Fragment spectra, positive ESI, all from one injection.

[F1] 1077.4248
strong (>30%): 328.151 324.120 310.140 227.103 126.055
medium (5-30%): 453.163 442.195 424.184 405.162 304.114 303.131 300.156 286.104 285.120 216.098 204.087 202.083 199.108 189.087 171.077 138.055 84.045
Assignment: Small ions: 171.077 C7H11N2O3+, 84.045 C4H6NO+. No formula scored well. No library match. tR 8.4 min.

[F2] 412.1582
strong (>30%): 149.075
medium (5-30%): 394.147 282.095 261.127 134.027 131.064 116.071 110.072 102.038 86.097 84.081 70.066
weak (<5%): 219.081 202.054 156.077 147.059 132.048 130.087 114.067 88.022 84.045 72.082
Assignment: Precursor loses H2O to 394.147. Small ions: 116.071 C5H10NO2+, 110.072 C5H8N3+, 86.097 C5H12N+, 84.081 C5H10N+, 70.066 C4H8N+. No formula scored well. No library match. tR 8.4 min.

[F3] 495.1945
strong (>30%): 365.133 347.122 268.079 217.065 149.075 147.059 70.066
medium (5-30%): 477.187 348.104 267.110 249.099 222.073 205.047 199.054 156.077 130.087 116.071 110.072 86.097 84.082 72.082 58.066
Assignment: C19H35N4O7S2+; most likely C19H34N4O7S2 as [M+H]+. No structure assigned. Estimated probability 0.80. tR 8.4 min.
Possible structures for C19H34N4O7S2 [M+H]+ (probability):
CC(C)(CO)C(O)C(=O)NCCC(=O)NCCSSCC(N)C(=O)N1CCCC1C(=O)O (in silico), p=0.13
something else, p=0.87
Peak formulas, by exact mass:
477.187 = C19H33N4O6S2+ (H2O lost)
365.133 = C13H25N4O4S2+
156.077 = C6H10N3O2+
149.075 = C5H13N2OS+
147.059 = C5H11N2OS+
130.087 = C6H12NO2+
116.071 = C5H10NO2+
110.072 = C5H8N3+
86.097 = C5H12N+
84.082 = C5H10N+
72.082 = C4H10N+
70.066 = C4H8N+
58.066 = C3H8N+

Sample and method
Organism or sample type: Mus musculus
MS platform: Q-Exactive
Study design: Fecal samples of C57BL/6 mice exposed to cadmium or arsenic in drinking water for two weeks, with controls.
Time: 2 weeks exposure
Medium: drinking water
Method: nanoLC Q-Exactive positive DDA
Material: feces
Strain: C57BL/6
Project: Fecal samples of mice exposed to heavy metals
